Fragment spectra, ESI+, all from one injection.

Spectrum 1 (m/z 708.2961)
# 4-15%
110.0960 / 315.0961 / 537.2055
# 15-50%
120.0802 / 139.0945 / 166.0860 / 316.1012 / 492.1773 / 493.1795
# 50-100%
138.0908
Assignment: By mass alone: 120.0802 C8H10N+, 110.0960 C7H12N+. Possible markers: 120.0802 (phenylalanine immonium). RT 100 s.

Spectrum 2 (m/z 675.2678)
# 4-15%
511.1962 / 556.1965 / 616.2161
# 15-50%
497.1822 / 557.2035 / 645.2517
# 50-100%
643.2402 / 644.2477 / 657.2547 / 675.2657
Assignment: Precursor loses H2O to 657.2547, CH4O to 643.2402. RT 101 s.

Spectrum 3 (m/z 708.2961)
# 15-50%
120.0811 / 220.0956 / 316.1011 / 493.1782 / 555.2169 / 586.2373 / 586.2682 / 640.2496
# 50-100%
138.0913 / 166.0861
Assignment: By mass alone: 120.0811 C8H10N+. Possible markers: 120.0811 (phenylalanine immonium). RT 102 s.

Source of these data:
Source: Thapsia garganica
Preparation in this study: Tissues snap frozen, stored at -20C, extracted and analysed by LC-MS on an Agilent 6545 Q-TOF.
Title: Thapsia Chemical Defense
